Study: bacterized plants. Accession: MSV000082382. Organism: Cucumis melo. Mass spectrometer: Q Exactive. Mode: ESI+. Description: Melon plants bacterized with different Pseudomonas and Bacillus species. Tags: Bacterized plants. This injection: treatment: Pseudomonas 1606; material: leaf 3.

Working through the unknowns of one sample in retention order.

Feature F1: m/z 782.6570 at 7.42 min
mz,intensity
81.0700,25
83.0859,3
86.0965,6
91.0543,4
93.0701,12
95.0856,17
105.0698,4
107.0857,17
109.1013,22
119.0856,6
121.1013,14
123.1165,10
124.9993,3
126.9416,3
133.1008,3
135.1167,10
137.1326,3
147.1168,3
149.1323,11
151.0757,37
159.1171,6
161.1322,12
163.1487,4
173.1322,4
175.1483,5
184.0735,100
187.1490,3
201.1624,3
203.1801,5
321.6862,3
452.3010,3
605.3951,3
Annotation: Small ions: 161.1322 C12H17+, 159.1171 C12H15+, 149.1323 C11H17+, 135.1167 C10H15+, 123.1165 C9H15+, 121.1013 C9H13+, 119.0856 C9H11+, 109.1013 C8H13+, 107.0857 C8H11+, 95.0856 C7H11+, 93.0701 C7H9+, 86.0965 C5H12N+, 81.0700 C6H9+.

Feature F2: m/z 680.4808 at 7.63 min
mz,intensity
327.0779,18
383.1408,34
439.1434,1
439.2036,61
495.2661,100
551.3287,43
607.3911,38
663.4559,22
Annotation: Likely Tris(2,4-di-tert-butylphenyl)phosphate, CC(C)(C)c1ccc(OP(=O)(Oc2ccc(C(C)(C)C)cc2C(C)(C)C)Oc2ccc(C(C)(C)C)cc2C(C)(C)C)c(C(C)(C)C)c1 (C42H63O4P, [M+NH4]+). Likely class: Organic phosphoric acids and derivatives. Confidence 0.84.
Peak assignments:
- m/z 327.0779 C18H16O4P+
- m/z 383.1408 C22H24O4P+
- m/z 439.2036 C26H32O4P+
- m/z 495.2661 C30H40O4P+ loss of C12H27N
- m/z 551.3287 C34H48O4P+ loss of C8H19N
- m/z 607.3911 C38H56O4P+ loss of C4H11N
- m/z 663.4559 C42H64O4P+ loss of NH3
Structure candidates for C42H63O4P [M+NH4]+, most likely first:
- Tris(2,4-di-tert-butylphenyl)phosphate, CC(C)(C)c1ccc(OP(=O)(Oc2ccc(C(C)(C)C)cc2C(C)(C)C)Oc2ccc(C(C)(C)C)cc2C(C)(C)C)c(C(C)(C)C)c1 (0.84)
- not listed (0.16)

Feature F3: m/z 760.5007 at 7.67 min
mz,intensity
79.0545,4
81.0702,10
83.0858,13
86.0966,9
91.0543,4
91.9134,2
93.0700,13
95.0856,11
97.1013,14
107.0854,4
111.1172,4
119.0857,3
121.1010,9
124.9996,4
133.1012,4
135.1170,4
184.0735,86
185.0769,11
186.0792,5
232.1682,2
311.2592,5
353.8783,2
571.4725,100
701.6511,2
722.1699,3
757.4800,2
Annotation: Small ions: 121.1010 C9H13+, 97.1013 C7H13+, 95.0856 C7H11+, 93.0700 C7H9+, 86.0966 C5H12N+, 83.0858 C6H11+, 81.0702 C6H9+.

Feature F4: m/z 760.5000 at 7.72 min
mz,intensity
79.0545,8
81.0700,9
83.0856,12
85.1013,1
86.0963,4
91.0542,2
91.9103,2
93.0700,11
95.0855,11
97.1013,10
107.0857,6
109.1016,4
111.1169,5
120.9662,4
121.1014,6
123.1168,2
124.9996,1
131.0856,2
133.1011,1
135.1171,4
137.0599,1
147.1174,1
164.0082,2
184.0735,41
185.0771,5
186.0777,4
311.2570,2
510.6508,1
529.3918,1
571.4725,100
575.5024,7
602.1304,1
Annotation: Small ions: 121.1014 C9H13+, 107.0857 C8H11+, 97.1013 C7H13+, 95.0855 C7H11+, 93.0700 C7H9+, 83.0856 C6H11+, 81.0700 C6H9+, 79.0545 C6H7+.

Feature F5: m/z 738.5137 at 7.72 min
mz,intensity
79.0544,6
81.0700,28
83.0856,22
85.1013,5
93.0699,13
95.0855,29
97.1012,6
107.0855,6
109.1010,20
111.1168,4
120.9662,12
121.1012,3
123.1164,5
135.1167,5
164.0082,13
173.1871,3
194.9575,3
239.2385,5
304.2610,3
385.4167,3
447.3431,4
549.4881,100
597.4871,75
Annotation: Tentative composition C40H75NaO8P+. The selected precursor is its M+1 isotope peak. Confidence 0.52.

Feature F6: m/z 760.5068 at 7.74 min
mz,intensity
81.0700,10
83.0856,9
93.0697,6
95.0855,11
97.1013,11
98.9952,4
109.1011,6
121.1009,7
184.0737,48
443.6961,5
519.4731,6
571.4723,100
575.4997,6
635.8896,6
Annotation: Tentative composition C38H76NNaO10P+. This ion alone may not settle the call. Confidence 0.61.
Peak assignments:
- m/z 81.0700 C6H9+
- m/z 83.0856 C6H11+
- m/z 93.0697 C7H9+
- m/z 95.0855 C7H11+
- m/z 97.1013 C7H13+
- m/z 109.1011 C8H13+
- m/z 121.1009 C9H13+
- m/z 519.4731 C32H64NaO3+
- m/z 575.4997 C35H68NaO4+ loss of C3H8NO6P

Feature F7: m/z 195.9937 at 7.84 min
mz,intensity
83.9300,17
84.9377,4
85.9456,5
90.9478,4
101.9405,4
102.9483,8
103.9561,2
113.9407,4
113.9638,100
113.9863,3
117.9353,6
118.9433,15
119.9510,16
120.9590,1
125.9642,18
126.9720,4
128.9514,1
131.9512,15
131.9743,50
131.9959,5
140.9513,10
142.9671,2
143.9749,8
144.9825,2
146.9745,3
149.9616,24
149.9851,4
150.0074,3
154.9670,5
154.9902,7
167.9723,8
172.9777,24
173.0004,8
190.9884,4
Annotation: Reads as inorganic or metal-containing ion. Confidence 0.80.

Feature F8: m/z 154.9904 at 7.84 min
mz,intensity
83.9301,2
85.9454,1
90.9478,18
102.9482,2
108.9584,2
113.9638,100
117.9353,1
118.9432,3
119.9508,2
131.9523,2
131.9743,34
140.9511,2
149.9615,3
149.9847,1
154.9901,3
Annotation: Reads as inorganic or metal-containing ion. Confidence 0.80.
